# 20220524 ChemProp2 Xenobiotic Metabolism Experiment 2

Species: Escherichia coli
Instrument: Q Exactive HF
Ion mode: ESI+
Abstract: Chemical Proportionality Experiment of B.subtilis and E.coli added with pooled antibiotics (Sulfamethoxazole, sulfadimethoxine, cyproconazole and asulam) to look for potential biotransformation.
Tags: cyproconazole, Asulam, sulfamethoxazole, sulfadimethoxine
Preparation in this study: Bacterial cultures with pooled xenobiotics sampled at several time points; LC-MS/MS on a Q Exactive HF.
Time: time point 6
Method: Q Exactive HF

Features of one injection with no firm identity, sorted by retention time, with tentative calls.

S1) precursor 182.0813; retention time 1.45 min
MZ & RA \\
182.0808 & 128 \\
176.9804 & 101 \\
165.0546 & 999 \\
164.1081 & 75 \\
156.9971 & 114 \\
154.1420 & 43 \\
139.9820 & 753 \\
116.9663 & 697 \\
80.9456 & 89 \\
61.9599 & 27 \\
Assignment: Mass differences fit NH3 to 165.0546. Ion formula C9H12NO3+; adduct and structure open. Much of the strong signal is not assigned to this ion.

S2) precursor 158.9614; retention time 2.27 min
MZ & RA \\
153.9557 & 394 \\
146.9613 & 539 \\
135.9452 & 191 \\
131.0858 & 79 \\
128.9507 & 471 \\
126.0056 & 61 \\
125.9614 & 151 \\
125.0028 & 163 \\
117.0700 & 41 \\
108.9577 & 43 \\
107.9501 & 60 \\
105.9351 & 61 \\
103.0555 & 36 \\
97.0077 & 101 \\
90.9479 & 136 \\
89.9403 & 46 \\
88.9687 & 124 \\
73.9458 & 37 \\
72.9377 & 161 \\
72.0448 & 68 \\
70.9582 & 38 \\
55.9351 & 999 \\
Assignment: Reads as inorganic or metal-containing ion. Estimated probability 0.80.

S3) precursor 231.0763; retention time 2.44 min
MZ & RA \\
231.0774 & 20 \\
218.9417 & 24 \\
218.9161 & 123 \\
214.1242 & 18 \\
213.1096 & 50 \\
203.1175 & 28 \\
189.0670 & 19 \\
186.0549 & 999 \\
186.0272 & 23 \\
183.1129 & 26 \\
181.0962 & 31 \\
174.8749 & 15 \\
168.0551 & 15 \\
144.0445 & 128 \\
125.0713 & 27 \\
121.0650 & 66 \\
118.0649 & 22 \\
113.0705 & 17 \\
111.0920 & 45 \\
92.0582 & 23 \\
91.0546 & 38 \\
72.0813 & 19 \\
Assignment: Mass differences fit CH3NO to 186.0549. Peaks explained: 186.0549 C11H8NO2+, 144.0445 C9H6NO+, 121.0650 C8H9O+. Likely formula C12H10N2O3 ([M+H]+, ion C12H11N2O3+). Likely class: Indoles and derivatives. Estimated probability 0.76.

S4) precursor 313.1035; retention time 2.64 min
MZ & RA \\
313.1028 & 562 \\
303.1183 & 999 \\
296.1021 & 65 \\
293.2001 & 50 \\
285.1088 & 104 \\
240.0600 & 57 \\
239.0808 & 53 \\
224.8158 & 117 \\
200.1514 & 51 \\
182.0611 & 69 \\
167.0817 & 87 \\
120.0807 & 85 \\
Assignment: Mass differences fit CO to 285.1088. By mass alone: 167.0817 C8H11N2O2+, 120.0807 C8H10N+. Formula: undetermined. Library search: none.

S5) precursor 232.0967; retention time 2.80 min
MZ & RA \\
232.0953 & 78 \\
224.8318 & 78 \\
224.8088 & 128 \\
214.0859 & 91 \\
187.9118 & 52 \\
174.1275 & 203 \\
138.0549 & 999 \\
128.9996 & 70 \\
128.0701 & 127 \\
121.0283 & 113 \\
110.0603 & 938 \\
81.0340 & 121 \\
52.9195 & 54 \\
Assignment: Peaks explained: 138.0549 C7H8NO2+, 128.0701 C6H10NO2+, 110.0603 C6H8NO+, 81.0340 C5H5O+. Likely formula C13H13NO3 ([M+H]+, ion C13H14NO3+). Estimated probability 0.75.
Possible structures for C13H13NO3 [M+H]+ (probability): C#CCCC(=O)NCC(=O)Oc1ccccc1 (in silico) 0.13 | O=C1NCCC=C1CC(=O)c1ccc(O)cc1 0.12 | other 0.75

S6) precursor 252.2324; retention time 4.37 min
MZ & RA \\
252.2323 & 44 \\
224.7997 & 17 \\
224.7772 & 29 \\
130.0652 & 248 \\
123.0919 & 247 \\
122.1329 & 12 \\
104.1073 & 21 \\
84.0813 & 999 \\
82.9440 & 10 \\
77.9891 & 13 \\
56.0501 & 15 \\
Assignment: Best ion formula, uncertain: C16H30NO+. Estimated probability 0.63.

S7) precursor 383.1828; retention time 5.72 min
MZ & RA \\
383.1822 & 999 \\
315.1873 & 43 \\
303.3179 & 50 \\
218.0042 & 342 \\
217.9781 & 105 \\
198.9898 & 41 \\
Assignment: Best ion formula, uncertain: C21H28NaO5+.

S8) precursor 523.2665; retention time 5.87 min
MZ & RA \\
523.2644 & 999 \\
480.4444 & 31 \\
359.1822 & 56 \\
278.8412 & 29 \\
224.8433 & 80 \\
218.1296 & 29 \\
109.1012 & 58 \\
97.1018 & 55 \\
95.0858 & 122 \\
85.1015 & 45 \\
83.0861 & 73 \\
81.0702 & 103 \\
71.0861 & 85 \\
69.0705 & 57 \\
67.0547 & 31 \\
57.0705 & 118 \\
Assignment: By mass alone: 109.1012 C8H13+, 97.1018 C7H13+, 95.0858 C7H11+, 85.1015 C6H13+, 83.0861 C6H11+, 81.0702 C6H9+, 71.0861 C5H11+, 57.0705 C4H9+. Formula: undetermined. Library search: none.

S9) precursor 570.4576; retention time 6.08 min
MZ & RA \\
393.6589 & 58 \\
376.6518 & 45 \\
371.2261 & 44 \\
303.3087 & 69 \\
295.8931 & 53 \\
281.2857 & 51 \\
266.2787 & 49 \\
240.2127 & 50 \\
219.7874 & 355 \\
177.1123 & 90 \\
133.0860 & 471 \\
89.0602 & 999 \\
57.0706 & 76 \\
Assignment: Likely formula C29H60O9 ([M+NH4]+, ion C29H64NO9+). Likely class: Organooxygen compounds. This scan alone may not settle the call. Estimated probability 0.86.
Possible structures for C29H60O9 [M+NH4]+ (probability): CCCCCCCCCCCCCOCCOCCOCCOCCOCCOCCOCCOCCO 0.29 | CC(C)CCCCCCCCCCOCCOCCOCCOCCOCCOCCOCCOCCO 0.04 | CCCCCCCCCCCCOCC(C)OCCOCCOCCOCCOCCOCCOCCO 0.03 | other 0.64

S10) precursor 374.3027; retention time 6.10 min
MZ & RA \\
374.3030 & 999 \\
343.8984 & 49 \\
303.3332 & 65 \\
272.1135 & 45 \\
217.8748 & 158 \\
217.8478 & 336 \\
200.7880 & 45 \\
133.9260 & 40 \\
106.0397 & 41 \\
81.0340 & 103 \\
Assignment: Ion formula C22H41NNaO2+; adduct and structure open. Another ion of the same compound would help confirm this.

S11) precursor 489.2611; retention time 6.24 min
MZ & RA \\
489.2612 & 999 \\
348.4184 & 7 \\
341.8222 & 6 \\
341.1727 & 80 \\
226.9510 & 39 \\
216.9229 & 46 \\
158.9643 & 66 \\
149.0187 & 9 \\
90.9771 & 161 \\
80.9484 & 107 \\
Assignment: Best ion formula, uncertain: C29H38NaO5+. Another ion of the same compound would help confirm this.

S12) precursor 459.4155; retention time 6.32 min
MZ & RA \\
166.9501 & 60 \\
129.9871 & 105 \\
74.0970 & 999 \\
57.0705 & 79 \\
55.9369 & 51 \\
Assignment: By mass alone: 74.0970 C4H12N+. Formula candidates: C26H55N2O4+ (48% of fragment height). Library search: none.

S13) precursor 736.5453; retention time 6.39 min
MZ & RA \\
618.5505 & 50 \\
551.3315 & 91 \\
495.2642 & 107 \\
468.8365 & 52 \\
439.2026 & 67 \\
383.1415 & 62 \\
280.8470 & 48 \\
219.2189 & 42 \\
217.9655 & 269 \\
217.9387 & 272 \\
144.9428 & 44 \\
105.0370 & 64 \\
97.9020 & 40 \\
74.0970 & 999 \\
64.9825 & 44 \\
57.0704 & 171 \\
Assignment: By mass alone: 74.0970 C4H12N+, 57.0704 C4H9+. Formula: undetermined. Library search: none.

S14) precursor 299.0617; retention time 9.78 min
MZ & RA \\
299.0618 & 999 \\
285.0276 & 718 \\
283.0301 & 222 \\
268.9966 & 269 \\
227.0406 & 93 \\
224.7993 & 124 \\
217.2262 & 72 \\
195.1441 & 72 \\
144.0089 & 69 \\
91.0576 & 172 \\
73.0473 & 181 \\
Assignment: Reads as metal adduct ion. Estimated probability 0.52.
